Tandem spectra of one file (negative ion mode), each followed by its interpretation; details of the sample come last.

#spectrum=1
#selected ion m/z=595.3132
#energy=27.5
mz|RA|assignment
57.035|18|C3H5O-
59.014|23|C2H3O2-
71.014|13|C3H3O2-
73.029|6|C3H5O2-
75.008|2|C2H3O3-
83.014|3|C4H3O2-
85.029|11|C4H5O2-
89.024|8|C3H5O3-
99.009|2|C4H3O3-
99.045|14|C5H7O2-
101.024|18|C4H5O3-
111.009|2|C5H3O3-
111.081|2|C7H11O-
113.024|8|C5H5O3-
125.024|9|C6H5O3-
143.035|2|C6H7O4-
152.083|3|
153.092|9|C9H13O2-
161.046|3|C6H9O5-
165.128|31|C11H17O-
183.139|49|C11H19O2-
191.108|2|C12H15O2-
197.154|9|
205.124|10|C13H17O2-
209.117|6|
227.129|5|C12H19O4-
451.108|9|
595.310|100|C31H47O11- (precursor)
//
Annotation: Best ion formula, uncertain: C31H47O11-.

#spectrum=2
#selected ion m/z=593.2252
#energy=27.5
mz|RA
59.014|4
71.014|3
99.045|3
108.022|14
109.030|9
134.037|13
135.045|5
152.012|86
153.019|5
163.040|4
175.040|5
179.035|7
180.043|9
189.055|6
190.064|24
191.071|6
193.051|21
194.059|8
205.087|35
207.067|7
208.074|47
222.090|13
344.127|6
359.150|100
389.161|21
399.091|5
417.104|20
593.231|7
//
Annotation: Fragments with one fitting formula: 109.030 C6H5O2-. Formula candidates: C29H37O13- (score 0.43, explains 92%). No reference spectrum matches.

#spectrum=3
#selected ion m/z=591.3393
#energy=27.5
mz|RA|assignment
57.035|18|C3H5O-
59.014|100|C2H3O2-
71.014|12|C3H3O2-
73.029|6|C3H5O2-
75.008|2|
83.014|3|
85.029|6|C4H5O2-
89.024|5|C3H5O3-
95.014|2|
99.009|2|
99.045|23|C5H7O2-
101.024|17|C4H5O3-
113.025|9|C5H5O3-
125.024|13|C6H5O3-
131.034|1|
143.035|2|
161.046|2|
229.181|5|C13H25O3-
298.048|6|
299.055|5|
302.763|1|
314.174|2|
403.197|1|
447.261|7|C22H39O9-
487.329|52|C26H47O8-
489.272|3|
505.340|8|C26H49O9- loss of C3H2O3
547.351|25|C28H51O10- loss of CO2
//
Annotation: C29H51O12-; most likely C29H52O12 as [M-H]-. No structure assigned.

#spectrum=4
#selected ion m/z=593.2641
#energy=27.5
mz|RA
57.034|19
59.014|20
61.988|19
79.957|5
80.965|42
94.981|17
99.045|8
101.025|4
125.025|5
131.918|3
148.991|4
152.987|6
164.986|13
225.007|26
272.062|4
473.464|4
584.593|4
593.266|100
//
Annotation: Fragments with one fitting formula: 125.025 C6H5O3-, 101.025 C4H5O3-, 99.045 C5H7O2-, 59.014 C2H3O2-, 57.034 C3H5O-. No formula scored well. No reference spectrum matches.

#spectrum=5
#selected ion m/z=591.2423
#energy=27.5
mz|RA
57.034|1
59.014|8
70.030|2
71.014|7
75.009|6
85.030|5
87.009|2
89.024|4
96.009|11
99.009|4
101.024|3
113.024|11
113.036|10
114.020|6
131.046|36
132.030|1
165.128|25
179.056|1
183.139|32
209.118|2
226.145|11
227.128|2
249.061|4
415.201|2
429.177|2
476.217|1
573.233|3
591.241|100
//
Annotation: Formula candidates: C26H35N6O10- (score 0.63, explains 100%). Top candidate: [M-H]- of C26H36N6O10. Assuming C26H35N6O10-: assigned ions: 573.233 C26H33N6O9-, 249.061 C9H13O8-, 227.128 C12H19O4-, 226.145 C12H20NO3-, 209.118 C12H17O3-, 183.139 C11H19O2-, 165.128 C11H17O-, 131.046 C4H7N2O3-, 114.020 C4H4NO3-, 113.036 C4H5N2O2-, 113.024 C5H5O3-, 101.024 C4H5O3-, 99.009 C4H3O3-, 96.009 C4H2NO2-, 89.024 C3H5O3-, 87.009 C3H3O3-, 85.030 C4H5O2-, 75.009 C2H3O3-, 71.014 C3H3O2-, 70.030 C3H4NO-, 59.014 C2H3O2-. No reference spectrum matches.

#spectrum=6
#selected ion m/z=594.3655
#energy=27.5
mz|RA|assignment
51.942|1|
59.014|84|C2H3O2-
60.017|13|
61.018|11|
61.988|100|
153.157|1|
222.929|1|
281.765|1|
476.984|1|
551.806|1|
578.265|1|
//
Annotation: Best ion formula, uncertain: C32H52NO9-.

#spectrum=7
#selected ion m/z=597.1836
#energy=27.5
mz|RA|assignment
57.035|4|C3H5O-
59.014|12|C2H3O2-
71.014|9|C3H3O2-
75.009|9|C2H3O3-
85.030|12|C4H5O2-
87.009|4|C3H3O3-
89.024|4|C3H5O3-
95.014|4|C5H3O2-
99.009|7|C4H3O3-
99.045|4|C5H7O2-
101.025|6|C4H5O3-
109.066|8|C7H9O-
113.025|17|C5H5O3-
127.076|46|C7H11O2-
134.037|12|C8H6O2-•
149.061|3|C9H9O2-
153.056|2|C8H9O3-
160.017|4|
161.024|2|C9H5O3-
171.066|3|C8H11O4-
175.040|14|C10H7O3-
193.051|21|C10H9O4-
249.061|8|
267.071|10|
287.222|8|
421.136|10|C17H25O12-
449.276|15|
597.183|100|C27H33O15- (precursor)
//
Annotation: Best ion formula, uncertain: C27H33O15-.

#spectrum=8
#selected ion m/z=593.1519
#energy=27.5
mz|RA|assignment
165.019|1|
255.029|7|
256.038|1|
271.062|3|
283.025|84|
284.034|8|
298.049|100|C16H10O6-•
299.056|18|C16H11O6-
593.152|86|C27H29O15- (precursor)
//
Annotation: [M-H]- of C27H30O15; a weak lead is COc1cc(O)c2c(=O)c(OC3OC(CO)C(O)C(O)C3OC3OCC(O)C(O)C3O)c(-c3ccc(O)cc3)oc2c1 or something close to it. Likely class: Flavonoids.
Chance of each structure for C27H30O15 [M-H]-: COc1cc(O)c2c(=O)c(OC3OC(CO)C(O)C(O)C3OC3OCC(O)(CO)C3O)c(-c3ccc(O)cc3)oc2c1: 12%; COc1cc(O)c2c(=O)c(OC3OC(CO)C(O)C(O)C3OC3OCC(O)C(O)C3O)c(-c3ccc(O)cc3)oc2c1: 6%; not listed: 82%

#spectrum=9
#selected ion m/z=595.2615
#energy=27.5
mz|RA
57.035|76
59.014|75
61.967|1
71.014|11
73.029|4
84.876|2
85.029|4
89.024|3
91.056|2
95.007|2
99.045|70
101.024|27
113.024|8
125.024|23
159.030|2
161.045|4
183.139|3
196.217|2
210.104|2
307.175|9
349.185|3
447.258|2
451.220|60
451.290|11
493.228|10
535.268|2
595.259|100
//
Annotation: Fragments with one fitting formula: 125.024 C6H5O3-, 101.024 C4H5O3-, 99.045 C5H7O2-, 85.029 C4H5O2-, 71.014 C3H3O2-, 59.014 C2H3O2-, 57.035 C3H5O-. Formula candidates: C27H47O10S2- (score 0.40, explains 92%). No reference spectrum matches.

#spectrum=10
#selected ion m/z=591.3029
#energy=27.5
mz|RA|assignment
57.035|20|C3H5O-
59.014|17|C2H3O2-
71.014|9|C3H3O2-
73.029|1|
80.965|7|
83.014|1|
85.029|5|C4H5O2-
89.025|3|
99.045|13|C5H7O2-
101.024|11|C4H5O3-
113.025|6|C5H5O3-
125.024|11|C6H5O3-
148.993|1|
152.986|1|
164.987|1|
225.008|6|
285.207|28|C16H29O4-
429.249|17|
447.261|100|C22H39O9-
477.902|1|
487.327|2|
489.270|19|
529.299|1|
531.276|1|
547.348|1|
//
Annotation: Best ion formula, uncertain: C28H47O13-.

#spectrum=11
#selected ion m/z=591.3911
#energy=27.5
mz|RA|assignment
57.034|1|
59.014|100|C2H3O2-
591.395|5|C34H55O8- (precursor)
//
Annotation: C34H55O8-; most likely C34H56O8 as [M-H]-. No structure assigned.

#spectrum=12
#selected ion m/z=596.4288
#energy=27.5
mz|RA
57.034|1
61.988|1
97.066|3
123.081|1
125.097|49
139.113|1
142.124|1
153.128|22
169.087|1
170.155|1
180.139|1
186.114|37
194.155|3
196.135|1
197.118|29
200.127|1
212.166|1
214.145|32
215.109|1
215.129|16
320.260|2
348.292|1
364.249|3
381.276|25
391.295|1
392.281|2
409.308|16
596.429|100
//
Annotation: Fragments with one fitting formula: 153.128 C10H17O-, 125.097 C8H13O-, 97.066 C6H9O-. Formula candidates: C32H58N3O7- (score 0.37, explains 100%). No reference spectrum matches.

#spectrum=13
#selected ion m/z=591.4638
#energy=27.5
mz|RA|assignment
171.103|26|C9H15O3-
277.218|39|C18H29O2-
295.228|100|C18H31O3-
//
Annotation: Best ion formula, uncertain: C36H63O6-.

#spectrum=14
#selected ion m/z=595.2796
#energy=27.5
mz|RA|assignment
71.014|2|C3H3O2-
78.986|4|CH3O2S-
79.957|4|
80.965|32|HO3S-
85.029|1|C4H5O2-
94.981|11|CH3O3S-
97.030|1|
101.024|2|C4H5O3-
106.981|1|C2H3O3S-
122.976|4|C2H3O4S-
125.024|4|C6H5O3-
127.040|1|
134.976|4|C3H3O4S-
136.991|4|C3H5O4S-
148.992|6|C4H5O4S-
152.986|9|C3H5O5S-
164.986|11|C4H5O5S-
182.997|1|C4H7O6S-
191.852|1|
195.139|1|
206.997|4|C6H7O6S-
225.007|30|C6H9O7S-
243.018|4|C6H11O8S-
299.045|5|C9H15O9S-
370.868|1|
383.909|1|
489.885|1|
595.280|100|C27H47O12S- (precursor)
//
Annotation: A weak lead: SQMG 18:2;O, C27H48O12S, [M-H]-.

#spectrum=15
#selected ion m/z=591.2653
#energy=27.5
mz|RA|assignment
57.035|53|C3H5O-
59.014|97|C2H3O2-
71.014|47|C3H3O2-
73.029|16|C3H5O2-
83.102|2|
85.029|5|C4H5O2-
87.009|4|
89.024|90|C3H5O3-
97.029|2|
99.009|23|C4H3O3-
99.045|35|C5H7O2-
101.024|54|C4H5O3-
113.025|20|C5H5O3-
119.035|13|C4H7O4-
125.024|29|C6H5O3-
131.035|10|C5H7O4-
143.035|3|
149.046|18|C5H9O5-
161.045|5|C6H9O5-
191.056|15|C7H11O6-
429.214|13|C21H33O9-
447.222|85|
487.328|11|
489.233|18|
547.351|4|
591.265|100|C27H43O14- (precursor)
//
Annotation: Best ion formula, uncertain: C27H43O14-. This spectrum alone may not be enough to confirm it.

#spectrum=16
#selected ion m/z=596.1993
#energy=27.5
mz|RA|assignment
93.035|22|C6H5O-
137.024|100|C7H5O3-
299.078|1|
431.120|48|C18H23O12-
//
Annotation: Best ion formula, uncertain: C27H34NO14-.

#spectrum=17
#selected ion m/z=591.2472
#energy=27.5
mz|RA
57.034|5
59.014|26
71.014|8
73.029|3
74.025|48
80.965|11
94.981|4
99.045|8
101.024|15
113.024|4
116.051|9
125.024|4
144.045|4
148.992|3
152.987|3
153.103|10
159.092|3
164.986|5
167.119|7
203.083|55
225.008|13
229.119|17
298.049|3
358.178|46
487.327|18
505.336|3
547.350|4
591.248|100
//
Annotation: Fragments with one fitting formula: 167.119 C9H15N2O-, 125.024 C6H5O3-, 116.051 C8H6N-, 113.024 C5H5O3-, 101.024 C4H5O3-, 99.045 C5H7O2-, 74.025 C2H4NO2-, 73.029 C3H5O2-, 71.014 C3H3O2-, 59.014 C2H3O2-, 57.034 C3H5O-. No formula scored well. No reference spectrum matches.

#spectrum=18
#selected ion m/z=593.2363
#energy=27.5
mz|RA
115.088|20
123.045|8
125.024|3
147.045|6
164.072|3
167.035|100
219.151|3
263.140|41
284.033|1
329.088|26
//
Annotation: Fragments with one fitting formula: 123.045 C7H7O2-, 115.088 C5H11N2O-. Formula candidates: C28H37N2O12- (score 0.12, explains 100%). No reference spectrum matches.

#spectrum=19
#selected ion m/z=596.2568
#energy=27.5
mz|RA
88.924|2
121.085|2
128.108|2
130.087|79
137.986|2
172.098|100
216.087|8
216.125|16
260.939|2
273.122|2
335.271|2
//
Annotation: Fragments with one fitting formula: 172.098 C8H14NO3-, 130.087 C6H12NO2-. No formula scored well. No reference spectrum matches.

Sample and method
Species named by the depositors: Astragalus membranaceus
Mass spectrometer: Q Exactive
Dataset: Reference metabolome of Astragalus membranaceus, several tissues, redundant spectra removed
